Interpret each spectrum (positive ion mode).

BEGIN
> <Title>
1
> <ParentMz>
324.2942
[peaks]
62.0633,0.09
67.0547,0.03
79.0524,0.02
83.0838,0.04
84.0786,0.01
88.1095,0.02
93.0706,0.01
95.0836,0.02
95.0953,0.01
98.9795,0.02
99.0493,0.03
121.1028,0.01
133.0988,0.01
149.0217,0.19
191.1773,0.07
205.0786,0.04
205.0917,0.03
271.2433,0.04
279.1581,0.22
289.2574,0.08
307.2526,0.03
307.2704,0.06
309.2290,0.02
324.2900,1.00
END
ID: Mass differences fit H2O + NH3 to 289.2574. By mass alone: 67.0547 C5H7+. RT = 119 s

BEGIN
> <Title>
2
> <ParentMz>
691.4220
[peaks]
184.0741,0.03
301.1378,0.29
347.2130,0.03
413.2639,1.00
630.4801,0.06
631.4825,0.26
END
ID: Best ion formula, uncertain: C40H60NaO8+. This scan alone may not settle the call. RT = 190 s.
Fragment ions: 413.2639 C24H38NaO4+

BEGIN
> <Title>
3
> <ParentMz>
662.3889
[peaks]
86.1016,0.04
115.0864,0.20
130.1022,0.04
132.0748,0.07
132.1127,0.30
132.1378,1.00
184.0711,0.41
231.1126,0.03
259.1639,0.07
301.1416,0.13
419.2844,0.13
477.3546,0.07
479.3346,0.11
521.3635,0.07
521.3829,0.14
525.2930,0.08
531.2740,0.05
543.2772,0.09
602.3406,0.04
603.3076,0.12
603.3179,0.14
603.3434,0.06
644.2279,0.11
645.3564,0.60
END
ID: Mass differences fit C3H9N to 603.3179. By mass alone: 132.1378 C7H18NO+, 132.1127 C5H14N3O+, 115.0864 C5H11N2O+. RT = 126 s

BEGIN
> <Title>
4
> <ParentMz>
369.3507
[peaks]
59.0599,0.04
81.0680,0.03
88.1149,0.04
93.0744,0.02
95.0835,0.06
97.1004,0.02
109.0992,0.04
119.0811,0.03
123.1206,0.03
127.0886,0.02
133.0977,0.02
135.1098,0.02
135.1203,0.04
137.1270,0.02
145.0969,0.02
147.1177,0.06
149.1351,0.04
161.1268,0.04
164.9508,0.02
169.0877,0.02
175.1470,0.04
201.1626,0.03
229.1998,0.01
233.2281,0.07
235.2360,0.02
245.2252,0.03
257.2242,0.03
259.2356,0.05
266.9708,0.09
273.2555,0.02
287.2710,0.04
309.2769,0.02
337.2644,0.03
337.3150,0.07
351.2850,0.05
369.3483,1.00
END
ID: Ion formula C27H45+; adduct and structure open. RT = 181 s

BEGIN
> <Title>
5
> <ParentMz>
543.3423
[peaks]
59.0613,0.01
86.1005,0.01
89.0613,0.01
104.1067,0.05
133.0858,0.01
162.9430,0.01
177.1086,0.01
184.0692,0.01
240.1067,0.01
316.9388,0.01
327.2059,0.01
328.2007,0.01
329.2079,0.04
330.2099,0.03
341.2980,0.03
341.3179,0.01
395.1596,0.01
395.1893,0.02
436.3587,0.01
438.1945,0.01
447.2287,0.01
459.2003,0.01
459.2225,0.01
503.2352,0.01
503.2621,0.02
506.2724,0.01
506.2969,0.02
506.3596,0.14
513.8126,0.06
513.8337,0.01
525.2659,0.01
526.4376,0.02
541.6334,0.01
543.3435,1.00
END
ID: By mass alone: 104.1067 C5H14NO+, 59.0613 C2H7N2+. Possible markers: 104.1067 (choline). RT = 146 s

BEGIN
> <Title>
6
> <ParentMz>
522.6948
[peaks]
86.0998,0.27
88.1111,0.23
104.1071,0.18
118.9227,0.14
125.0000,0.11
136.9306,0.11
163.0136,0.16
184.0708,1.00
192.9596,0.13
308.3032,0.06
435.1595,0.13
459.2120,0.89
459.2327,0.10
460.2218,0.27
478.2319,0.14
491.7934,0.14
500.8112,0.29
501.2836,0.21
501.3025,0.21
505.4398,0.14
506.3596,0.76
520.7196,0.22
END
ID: By mass alone: 104.1071 C5H14NO+, 88.1111 C5H14N+. Possible markers: 104.1071 (choline). RT = 145 s

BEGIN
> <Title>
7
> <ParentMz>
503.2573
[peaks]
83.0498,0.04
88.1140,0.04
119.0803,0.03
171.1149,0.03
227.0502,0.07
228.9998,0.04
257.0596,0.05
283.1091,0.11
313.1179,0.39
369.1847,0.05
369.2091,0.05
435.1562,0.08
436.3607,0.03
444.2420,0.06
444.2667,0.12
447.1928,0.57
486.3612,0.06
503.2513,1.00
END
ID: Mass differences fit C4H8 to 447.1928. By mass alone: 119.0803 C4H11N2O2+, 83.0498 C5H7O+. RT = 120 s

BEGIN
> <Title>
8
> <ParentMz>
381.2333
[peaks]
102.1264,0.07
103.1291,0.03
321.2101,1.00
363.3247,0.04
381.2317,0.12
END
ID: Mass differences fit C2H4O2 to 321.2101. By mass alone: 102.1264 C6H16N+. RT = 147 s

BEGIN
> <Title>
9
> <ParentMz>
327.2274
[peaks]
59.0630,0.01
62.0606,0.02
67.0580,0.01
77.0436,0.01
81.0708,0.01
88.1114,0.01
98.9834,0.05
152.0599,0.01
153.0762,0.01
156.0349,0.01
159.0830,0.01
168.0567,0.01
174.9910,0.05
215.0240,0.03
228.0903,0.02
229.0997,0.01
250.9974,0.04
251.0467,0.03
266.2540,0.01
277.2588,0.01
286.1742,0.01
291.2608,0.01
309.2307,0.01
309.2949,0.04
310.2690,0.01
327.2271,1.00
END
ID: By mass alone: 88.1114 C5H14N+, 81.0708 C6H9+, 62.0606 C2H8NO+. RT = 150 s

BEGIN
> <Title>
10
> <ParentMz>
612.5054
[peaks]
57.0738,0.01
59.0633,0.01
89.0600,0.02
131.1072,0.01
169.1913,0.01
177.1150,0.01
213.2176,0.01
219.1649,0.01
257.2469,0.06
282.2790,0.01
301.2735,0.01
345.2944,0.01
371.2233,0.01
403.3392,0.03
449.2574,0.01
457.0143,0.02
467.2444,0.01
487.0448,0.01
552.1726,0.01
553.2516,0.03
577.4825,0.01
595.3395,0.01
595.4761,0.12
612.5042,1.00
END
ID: Mass differences fit NH3 to 595.4761. By mass alone: 131.1072 C7H15O2+, 89.0600 C4H9O2+. RT = 163 s

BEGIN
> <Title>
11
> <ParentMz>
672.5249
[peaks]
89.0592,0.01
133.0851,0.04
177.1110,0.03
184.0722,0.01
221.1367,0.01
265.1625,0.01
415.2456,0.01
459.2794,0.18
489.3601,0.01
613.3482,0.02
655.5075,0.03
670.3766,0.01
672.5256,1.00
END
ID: Likely formula C34H70O11 ([M+NH4]+, ion C34H74NO11+). Likely class: Organooxygen compounds. RT = 139 s.
Fragment ions: 672.5256 precursor; 459.2794 C20H43O11+; 265.1625 C12H25O6+; 221.1367 C10H21O5+; 177.1110 C8H17O4+; 133.0851 C6H13O3+; 89.0592 C4H9O2+
Possible structures for C34H70O11 [M+NH4]+ (probability): CCCCCCCCCCCCCCOCCOCCOCCOCCOCCOCCOCCOCCOCCOCCO 0.35; CCCCCCCCCCCCC(C)OCCOCCOCCOCCOCCOCCOCCOCCOCCOCCO (in silico) 0.05; other 0.60

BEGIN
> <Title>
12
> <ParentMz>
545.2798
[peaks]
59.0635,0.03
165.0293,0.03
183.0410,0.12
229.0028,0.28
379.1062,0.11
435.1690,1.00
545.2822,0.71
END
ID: Ranked ion formulas (unconfirmed): C32H43NaO4P+, score 0.09. RT = 184 s

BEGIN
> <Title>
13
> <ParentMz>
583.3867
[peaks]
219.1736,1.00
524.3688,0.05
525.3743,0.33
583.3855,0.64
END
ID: Best ion formula, uncertain: C33H51N4O5+. RT = 148 s.
Fragment ions: 583.3855 precursor; 219.1736 C15H23O+
Possible structures for C33H47N3O5 [M+NH4]+ (probability): CC(C)(C)c1cc(Cn2c(=O)[nH]c(=O)n(Cc3cc(C(C)(C)C)c(O)c(C(C)(C)C)c3)c2=O)cc(C(C)(C)C)c1O 0.46; other 0.54

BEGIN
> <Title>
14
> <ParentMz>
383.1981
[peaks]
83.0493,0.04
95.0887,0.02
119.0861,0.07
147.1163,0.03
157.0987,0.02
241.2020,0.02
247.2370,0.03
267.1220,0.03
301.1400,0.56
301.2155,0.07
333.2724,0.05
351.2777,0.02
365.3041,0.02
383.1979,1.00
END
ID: By mass alone: 147.1163 C11H15+, 119.0861 C9H11+. RT = 141 s

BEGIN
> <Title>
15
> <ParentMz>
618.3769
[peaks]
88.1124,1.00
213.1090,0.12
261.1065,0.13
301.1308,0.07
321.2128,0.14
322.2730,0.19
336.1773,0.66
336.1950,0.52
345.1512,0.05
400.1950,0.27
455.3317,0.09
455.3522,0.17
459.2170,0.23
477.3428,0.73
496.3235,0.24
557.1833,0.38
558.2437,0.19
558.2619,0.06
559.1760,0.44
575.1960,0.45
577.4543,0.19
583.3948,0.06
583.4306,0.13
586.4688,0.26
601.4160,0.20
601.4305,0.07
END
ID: Best ion formula, uncertain: C29H58NNaO9P+. Another ion of the same compound would help confirm this. RT = 147 s

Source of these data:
Source: Mus musculus
This injection: health: muscular dystrophy model; method: positive mode; material: tibialis anterior skeletal muscle; genotype: mdx/mTR mutant
Data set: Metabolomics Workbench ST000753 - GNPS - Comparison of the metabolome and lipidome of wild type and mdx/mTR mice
Tags: Metabolomics Workbench, ST000753, MS analysis
Repository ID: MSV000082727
